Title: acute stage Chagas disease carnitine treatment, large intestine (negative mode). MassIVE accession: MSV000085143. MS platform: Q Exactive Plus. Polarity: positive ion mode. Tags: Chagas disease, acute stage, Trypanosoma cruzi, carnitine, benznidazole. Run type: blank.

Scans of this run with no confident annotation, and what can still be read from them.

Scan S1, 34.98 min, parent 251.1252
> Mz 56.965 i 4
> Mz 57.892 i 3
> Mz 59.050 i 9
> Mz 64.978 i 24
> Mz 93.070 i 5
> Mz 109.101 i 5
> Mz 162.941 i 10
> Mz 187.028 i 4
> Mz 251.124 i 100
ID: By mass alone: 109.101 C8H13+, 93.070 C7H9+. No confident formula. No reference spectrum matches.

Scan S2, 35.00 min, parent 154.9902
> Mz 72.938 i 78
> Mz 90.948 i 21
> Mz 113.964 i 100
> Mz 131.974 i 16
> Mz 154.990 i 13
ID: Reads as inorganic or metal-containing ion.

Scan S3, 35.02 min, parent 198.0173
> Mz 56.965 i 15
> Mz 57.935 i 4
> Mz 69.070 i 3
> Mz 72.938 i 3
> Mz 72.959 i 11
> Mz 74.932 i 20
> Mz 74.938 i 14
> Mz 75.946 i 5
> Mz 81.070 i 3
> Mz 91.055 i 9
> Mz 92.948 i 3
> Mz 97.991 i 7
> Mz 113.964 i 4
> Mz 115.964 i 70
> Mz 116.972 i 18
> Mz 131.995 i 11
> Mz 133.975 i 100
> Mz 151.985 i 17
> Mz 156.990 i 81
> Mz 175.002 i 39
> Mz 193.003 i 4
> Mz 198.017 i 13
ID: Reads as inorganic or metal-containing ion.

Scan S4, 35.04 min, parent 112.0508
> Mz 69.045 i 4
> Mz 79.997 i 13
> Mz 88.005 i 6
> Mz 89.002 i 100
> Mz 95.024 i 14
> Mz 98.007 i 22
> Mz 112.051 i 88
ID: Tentative composition C4H6N3O+. Much of the strong signal is not assigned to this ion.

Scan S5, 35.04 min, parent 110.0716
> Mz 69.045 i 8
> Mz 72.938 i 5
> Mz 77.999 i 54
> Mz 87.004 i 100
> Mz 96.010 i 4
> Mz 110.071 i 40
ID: Ion C5H8N3+, likely [M+H]+ of C5H7N3; structure open. Much of the strong signal is not assigned to this ion.

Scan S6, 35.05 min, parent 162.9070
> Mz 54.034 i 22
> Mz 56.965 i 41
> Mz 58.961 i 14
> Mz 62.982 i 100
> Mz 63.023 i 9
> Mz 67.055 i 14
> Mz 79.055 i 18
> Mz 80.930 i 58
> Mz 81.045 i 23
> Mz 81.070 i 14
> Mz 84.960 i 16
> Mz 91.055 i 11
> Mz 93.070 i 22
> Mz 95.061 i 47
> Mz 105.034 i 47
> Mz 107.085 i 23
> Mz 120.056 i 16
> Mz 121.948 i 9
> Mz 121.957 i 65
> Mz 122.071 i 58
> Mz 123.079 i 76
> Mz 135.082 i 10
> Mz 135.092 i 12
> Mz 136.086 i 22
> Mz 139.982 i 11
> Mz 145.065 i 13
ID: No confident formula. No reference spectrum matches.

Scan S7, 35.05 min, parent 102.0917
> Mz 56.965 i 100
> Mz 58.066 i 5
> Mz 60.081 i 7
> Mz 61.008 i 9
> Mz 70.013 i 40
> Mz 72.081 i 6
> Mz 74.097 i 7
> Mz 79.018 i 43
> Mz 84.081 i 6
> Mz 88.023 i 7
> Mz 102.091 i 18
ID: By mass alone: 84.081 C5H10N+, 72.081 C4H10N+, 58.066 C3H8N+. No confident formula. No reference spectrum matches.

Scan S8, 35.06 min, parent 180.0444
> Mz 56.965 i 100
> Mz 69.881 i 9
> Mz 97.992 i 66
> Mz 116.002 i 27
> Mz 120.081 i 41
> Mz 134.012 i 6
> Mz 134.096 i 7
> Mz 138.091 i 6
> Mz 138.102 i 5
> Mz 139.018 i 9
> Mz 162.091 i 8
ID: Likely calcium adduct ion: CaC6H10N3O+.

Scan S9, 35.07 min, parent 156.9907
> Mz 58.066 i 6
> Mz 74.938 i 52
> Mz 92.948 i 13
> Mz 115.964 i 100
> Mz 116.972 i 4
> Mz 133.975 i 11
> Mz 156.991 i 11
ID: Reads as inorganic or metal-containing ion.

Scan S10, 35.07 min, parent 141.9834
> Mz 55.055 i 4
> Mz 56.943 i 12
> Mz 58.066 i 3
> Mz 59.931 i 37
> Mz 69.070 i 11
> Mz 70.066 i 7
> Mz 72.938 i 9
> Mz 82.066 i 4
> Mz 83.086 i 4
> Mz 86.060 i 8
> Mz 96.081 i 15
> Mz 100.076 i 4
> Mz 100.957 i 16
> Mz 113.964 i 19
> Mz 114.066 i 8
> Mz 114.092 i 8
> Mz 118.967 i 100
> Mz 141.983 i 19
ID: No confident formula. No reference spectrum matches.

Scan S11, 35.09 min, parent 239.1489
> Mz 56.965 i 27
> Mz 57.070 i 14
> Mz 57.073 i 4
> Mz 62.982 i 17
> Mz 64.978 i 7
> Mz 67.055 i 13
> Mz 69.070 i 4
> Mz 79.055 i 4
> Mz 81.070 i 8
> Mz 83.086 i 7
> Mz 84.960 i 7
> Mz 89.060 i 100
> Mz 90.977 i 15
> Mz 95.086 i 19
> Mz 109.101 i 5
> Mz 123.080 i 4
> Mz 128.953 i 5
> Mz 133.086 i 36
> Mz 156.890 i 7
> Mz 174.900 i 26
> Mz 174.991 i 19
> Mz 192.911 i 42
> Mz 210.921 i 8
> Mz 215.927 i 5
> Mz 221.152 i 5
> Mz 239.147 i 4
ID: Tentatively pentaethylene glycol, OCCOCCOCCOCCOCCO or a related isomer (C10H22O6, [M+H]+).
Possible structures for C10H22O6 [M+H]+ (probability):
  31% pentaethylene glycol, OCCOCCOCCOCCOCCO
  69% not listed
Peak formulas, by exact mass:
  239.147: C10H23O6+ (precursor)
  133.086: C6H13O3+
  123.080: C8H11O+
  109.101: C8H13+
  95.086: C7H11+
  89.060: C4H9O2+
  83.086: C6H11+
  81.070: C6H9+
  67.055: C5H7+
  57.070: C4H9+

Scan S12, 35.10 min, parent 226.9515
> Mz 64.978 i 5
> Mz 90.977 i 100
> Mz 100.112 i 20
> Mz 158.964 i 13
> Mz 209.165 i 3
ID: Likely salt cluster ion: C3H3O6Na4+.

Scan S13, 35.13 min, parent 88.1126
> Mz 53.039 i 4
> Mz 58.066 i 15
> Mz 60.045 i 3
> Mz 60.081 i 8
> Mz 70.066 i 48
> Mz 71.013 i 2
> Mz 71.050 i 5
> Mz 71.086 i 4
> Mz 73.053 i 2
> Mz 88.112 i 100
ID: Ion C5H14N+, likely [M+H]+ of C5H13N; structure open.

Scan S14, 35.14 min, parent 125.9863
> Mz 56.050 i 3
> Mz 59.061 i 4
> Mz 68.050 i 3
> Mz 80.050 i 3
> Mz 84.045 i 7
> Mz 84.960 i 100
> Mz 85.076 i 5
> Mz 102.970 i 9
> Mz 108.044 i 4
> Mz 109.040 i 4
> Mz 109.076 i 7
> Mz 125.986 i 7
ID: No confident formula. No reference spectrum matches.

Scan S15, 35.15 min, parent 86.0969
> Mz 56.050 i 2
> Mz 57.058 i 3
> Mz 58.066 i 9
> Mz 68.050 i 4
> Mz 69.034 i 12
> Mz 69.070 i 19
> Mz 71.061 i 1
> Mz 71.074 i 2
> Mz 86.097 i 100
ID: Precursor loses NH3 to 69.070, C2H4 to 58.066. No confident formula. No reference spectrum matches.

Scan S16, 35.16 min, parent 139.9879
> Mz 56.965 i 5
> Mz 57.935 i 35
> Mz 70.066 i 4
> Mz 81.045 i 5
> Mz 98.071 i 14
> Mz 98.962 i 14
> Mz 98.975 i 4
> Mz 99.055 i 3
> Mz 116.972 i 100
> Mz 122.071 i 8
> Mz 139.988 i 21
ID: No confident formula. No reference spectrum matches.
